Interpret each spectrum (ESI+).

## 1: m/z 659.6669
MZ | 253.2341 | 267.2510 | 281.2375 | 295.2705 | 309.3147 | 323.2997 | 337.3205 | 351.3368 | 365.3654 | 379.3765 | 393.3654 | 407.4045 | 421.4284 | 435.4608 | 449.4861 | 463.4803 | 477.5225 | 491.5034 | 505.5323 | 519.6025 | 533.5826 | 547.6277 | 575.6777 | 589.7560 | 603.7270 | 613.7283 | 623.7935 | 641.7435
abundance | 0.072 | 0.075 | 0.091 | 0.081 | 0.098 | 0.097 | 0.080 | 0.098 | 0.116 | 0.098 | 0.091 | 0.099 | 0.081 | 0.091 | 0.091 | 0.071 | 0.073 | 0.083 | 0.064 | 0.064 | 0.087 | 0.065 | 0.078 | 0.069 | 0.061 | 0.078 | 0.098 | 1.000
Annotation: Ion formula probably C45H87O2+. This ion alone may not settle the call. Much of the strong signal is not assigned to this ion. Observed at 68.7 min.

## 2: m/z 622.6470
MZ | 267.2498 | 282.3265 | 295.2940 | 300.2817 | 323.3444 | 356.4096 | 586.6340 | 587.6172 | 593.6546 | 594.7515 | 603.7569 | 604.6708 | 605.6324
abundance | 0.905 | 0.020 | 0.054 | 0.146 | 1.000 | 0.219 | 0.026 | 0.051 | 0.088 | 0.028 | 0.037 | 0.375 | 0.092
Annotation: Ion formula probably C41H84NO2+. This scan alone may not settle the call. Much of the strong signal is not assigned to this ion. Observed at 68.5 min.

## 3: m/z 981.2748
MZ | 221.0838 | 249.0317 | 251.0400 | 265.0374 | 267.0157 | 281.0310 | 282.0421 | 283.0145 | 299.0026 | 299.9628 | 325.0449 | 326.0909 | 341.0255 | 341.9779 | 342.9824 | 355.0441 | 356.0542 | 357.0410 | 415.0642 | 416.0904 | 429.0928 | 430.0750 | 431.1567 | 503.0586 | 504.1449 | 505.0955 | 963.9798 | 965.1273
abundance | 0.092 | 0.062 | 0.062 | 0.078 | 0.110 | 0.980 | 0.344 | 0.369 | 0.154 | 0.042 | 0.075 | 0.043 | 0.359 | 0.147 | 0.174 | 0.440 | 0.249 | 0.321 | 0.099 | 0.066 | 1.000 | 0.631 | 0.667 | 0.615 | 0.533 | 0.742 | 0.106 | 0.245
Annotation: Likely siloxane background ion. This scan alone may not settle the call. Observed at 68.4 min.

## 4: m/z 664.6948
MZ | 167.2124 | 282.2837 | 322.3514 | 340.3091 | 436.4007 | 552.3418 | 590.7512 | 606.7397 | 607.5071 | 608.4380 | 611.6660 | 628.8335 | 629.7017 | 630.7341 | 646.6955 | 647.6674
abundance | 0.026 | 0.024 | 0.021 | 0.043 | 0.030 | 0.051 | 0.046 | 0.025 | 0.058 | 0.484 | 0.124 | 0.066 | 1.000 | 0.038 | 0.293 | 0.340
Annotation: Ion formula probably C44H90NO2+. This scan alone may not settle the call. Much of the strong signal is not assigned to this ion. Observed at 68.8 min.

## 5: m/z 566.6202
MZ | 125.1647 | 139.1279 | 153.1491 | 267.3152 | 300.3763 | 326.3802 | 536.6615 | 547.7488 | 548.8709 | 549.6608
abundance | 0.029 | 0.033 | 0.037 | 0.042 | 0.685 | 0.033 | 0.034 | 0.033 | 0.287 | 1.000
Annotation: Ion formula probably C38H80NO+. This scan alone may not settle the call. Observed at 68.2 min.

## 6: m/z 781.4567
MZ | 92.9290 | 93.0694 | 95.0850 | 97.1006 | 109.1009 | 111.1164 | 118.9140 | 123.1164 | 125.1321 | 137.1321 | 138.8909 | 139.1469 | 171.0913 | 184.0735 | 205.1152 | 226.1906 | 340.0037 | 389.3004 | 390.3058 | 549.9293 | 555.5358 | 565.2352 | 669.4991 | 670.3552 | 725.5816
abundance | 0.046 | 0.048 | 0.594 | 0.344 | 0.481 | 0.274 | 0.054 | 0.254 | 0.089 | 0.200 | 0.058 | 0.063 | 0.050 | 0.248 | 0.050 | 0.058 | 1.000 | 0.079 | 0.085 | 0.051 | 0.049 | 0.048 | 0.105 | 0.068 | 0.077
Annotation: Low-mass fragments fit 171.0913 C11H11N2+, 137.1321 C10H17+, 125.1321 C9H17+, 123.1164 C9H15+, 111.1164 C8H15+, 109.1009 C8H13+, 97.1006 C7H13+, 95.0850 C7H11+. Formula: undetermined. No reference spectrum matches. Observed at 67.7 min.

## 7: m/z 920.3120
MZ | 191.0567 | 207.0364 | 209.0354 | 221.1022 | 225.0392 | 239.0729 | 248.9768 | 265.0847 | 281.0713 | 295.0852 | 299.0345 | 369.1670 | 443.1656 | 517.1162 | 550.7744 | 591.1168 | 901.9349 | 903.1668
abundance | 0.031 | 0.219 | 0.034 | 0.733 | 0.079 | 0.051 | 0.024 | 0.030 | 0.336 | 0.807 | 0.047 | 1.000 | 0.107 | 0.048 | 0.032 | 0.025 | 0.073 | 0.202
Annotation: Likely siloxane background ion. This scan alone may not settle the call. Observed at 68.3 min.

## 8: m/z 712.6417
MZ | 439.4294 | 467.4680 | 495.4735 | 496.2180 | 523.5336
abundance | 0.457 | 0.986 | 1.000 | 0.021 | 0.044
ann | - | - | C32H63O3+ | - | -
Annotation: Ion formula probably C43H86NO6+. Observed at 68.2 min.

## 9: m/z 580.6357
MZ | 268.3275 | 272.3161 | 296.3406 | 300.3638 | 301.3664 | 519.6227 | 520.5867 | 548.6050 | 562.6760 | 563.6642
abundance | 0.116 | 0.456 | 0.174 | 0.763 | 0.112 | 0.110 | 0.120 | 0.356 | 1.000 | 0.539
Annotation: The ion is C39H82NO+. This scan alone may not settle the call. Observed at 68.0 min.

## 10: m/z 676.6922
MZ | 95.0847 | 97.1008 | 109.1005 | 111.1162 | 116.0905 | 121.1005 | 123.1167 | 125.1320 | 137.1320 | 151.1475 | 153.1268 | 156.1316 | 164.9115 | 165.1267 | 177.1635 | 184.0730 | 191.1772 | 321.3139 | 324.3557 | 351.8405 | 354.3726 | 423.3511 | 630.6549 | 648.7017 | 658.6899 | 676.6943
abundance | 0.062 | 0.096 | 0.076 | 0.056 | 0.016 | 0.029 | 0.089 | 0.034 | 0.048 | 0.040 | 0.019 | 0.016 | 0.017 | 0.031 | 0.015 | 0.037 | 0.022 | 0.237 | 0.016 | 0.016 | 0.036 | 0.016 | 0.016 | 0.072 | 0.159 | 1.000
ann | C7H11+ | C7H13+ | C8H13+ | C8H15+ | - | C9H13+ | C9H15+ | C9H17+ | C10H17+ | C11H19+ | C10H17O+ | - | - | C11H17O+ | C13H21+ | - | - | C22H41O+ | - | - | C23H48NO+ | - | C43H84NO+ loss of C2H6O | C44H90NO+ loss of CO | - | precursor
Annotation: Ion formula probably C45H90NO2+. Observed at 68.7 min.

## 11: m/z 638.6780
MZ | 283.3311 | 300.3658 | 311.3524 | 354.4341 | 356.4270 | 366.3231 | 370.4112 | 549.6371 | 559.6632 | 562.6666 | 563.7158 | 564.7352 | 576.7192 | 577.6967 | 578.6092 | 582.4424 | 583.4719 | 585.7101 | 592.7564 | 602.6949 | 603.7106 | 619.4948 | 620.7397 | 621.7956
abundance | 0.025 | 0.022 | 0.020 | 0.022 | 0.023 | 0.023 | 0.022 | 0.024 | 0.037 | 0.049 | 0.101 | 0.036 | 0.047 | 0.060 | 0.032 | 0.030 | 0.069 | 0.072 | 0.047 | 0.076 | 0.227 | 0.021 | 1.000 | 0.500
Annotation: The ion is C42H88NO2+. This scan alone may not settle the call. Much of the strong signal is not assigned to this ion. Observed at 67.7 min.

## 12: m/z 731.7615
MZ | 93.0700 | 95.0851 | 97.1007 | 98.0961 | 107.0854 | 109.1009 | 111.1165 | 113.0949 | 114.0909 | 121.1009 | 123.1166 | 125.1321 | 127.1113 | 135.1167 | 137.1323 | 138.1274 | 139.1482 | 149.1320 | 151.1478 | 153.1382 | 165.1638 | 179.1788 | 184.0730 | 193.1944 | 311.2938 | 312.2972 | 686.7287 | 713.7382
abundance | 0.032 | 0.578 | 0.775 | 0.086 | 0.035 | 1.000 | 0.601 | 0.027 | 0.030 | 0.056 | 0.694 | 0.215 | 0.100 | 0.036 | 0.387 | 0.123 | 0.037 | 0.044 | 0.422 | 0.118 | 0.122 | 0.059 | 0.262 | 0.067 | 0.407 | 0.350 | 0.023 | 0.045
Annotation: Low-mass fragments fit 165.1638 C12H21+, 153.1382 C9H17N2+, 151.1478 C11H19+, 138.1274 C9H16N+, 137.1323 C10H17+, 127.1113 C8H15O+, 125.1321 C9H17+, 123.1166 C9H15+, 121.1009 C9H13+, 111.1165 C8H15+, 109.1009 C8H13+, 98.0961 C6H12N+, 97.1007 C7H13+, 95.0851 C7H11+. Formula: undetermined. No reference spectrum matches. Observed at 67.9 min.

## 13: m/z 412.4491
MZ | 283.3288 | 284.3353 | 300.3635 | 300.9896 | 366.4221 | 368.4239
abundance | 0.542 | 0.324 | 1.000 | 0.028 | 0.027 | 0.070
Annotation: The ion is C27H58NO+. This scan alone may not settle the call. Observed at 67.6 min.

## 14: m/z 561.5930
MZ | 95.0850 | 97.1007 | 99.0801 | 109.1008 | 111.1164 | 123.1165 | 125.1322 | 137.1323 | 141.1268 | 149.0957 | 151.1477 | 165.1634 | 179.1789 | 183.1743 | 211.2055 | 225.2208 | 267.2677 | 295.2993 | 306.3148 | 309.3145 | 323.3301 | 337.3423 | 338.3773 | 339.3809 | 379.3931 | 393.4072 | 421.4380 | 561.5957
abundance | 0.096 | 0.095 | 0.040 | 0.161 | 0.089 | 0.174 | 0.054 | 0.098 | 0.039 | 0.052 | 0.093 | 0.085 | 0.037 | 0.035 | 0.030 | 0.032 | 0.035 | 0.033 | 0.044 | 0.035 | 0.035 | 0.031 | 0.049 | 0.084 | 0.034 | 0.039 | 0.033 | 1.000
ann | C7H11+ | C7H13+ | C6H11O+ | C8H13+ | C8H15+ | C9H15+ | C9H17+ | C10H17+ | C9H17O+ | - | C11H19+ | C12H21+ | C13H23+ | C12H23O+ | C14H27O+ | C15H29O+ | C18H35O+ | C20H39O+ | - | C21H41O+ | C22H43O+ | - | - | - | C26H51O+ loss of C13H26 | C27H53O+ loss of C12H24 | C29H57O+ loss of C10H20 | precursor
Annotation: Ion formula probably C39H77O+. Observed at 68.8 min.
Candidates for C39H76O [M+H]+, with the chance of each: nonatriacont-30-en-2-one, CCCCCCCCC=CCCCCCCCCCCCCCCCCCCCCCCCCCCCC(C)=O 0.35 | something else 0.65

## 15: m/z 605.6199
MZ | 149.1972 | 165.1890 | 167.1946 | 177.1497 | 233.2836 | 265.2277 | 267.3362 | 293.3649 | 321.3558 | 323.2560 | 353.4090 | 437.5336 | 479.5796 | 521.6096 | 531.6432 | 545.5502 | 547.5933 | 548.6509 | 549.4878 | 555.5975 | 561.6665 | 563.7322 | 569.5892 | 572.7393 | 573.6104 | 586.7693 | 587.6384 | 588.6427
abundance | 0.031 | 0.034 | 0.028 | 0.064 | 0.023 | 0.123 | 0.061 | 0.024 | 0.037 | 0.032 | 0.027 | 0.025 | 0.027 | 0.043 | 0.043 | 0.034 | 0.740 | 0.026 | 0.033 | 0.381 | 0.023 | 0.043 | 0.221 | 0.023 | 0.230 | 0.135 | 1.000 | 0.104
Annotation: Likely inorganic or metal-containing ion. Observed at 67.9 min.

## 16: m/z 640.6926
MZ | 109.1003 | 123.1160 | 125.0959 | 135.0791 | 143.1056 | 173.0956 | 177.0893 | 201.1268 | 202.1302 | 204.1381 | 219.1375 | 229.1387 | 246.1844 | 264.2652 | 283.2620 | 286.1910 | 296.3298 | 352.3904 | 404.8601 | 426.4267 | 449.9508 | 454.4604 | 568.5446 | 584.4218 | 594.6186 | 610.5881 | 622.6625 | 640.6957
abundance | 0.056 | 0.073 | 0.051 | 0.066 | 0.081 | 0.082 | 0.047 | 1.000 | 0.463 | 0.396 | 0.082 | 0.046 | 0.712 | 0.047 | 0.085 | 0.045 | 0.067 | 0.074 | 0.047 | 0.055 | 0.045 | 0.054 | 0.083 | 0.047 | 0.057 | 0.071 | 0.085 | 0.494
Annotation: Likely inorganic or metal-containing ion. This scan alone may not settle the call. Observed at 68.0 min.

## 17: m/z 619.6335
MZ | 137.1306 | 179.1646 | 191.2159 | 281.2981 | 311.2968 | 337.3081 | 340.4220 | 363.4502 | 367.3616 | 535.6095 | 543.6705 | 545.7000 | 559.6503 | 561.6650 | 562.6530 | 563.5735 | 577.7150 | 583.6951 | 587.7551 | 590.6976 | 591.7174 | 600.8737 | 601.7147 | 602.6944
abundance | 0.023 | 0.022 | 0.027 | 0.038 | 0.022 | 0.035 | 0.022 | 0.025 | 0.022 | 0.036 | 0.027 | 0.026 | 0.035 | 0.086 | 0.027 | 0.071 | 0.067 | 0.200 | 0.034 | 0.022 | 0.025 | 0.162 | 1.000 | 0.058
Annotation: Likely inorganic or metal-containing ion. Observed at 67.6 min.

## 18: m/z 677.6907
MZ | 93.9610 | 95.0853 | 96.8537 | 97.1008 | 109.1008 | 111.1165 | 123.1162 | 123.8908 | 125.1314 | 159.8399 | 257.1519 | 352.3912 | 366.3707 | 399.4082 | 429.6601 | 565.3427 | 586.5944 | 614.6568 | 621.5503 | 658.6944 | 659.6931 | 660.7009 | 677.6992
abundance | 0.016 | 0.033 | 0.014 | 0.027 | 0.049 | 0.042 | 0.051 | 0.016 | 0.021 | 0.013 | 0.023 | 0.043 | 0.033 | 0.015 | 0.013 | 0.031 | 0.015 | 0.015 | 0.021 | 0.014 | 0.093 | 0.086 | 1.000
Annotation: Low-mass fragments fit 125.1314 C9H17+, 123.1162 C9H15+, 111.1165 C8H15+, 109.1008 C8H13+, 97.1008 C7H13+, 95.0853 C7H11+. Formula: undetermined. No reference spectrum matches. Observed at 67.8 min.

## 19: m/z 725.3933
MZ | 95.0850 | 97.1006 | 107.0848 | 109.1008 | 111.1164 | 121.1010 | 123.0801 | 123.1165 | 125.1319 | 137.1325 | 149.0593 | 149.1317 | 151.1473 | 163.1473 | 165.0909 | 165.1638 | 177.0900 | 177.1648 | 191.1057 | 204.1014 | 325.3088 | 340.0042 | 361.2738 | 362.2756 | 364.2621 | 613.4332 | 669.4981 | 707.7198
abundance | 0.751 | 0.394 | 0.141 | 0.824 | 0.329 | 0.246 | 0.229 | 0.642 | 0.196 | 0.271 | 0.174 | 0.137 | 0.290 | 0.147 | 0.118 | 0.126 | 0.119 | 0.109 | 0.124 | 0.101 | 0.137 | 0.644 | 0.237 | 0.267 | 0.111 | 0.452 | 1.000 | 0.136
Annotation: Low-mass fragments fit 165.1638 C12H21+, 165.0909 C10H13O2+, 163.1473 C12H19+, 151.1473 C11H19+, 149.1317 C11H17+, 137.1325 C10H17+, 125.1319 C9H17+, 123.1165 C9H15+, 123.0801 C8H11O+, 121.1010 C9H13+, 111.1164 C8H15+, 109.1008 C8H13+, 107.0848 C8H11+, 97.1006 C7H13+, 95.0850 C7H11+. Formula: undetermined. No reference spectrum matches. Observed at 68.2 min.

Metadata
Source: Homo sapiens
MS platform: LTQ Orbitrap Velos
Sample metadata: extract: MPLEx chloroform phase (lipids); material: primary human microvascular endothelial cells; time: 24 h; method: lipidomics, positive mode, HSS T3 column, LTQ Orbitrap Velos; treatment: icMERS-CoV infection
Dataset: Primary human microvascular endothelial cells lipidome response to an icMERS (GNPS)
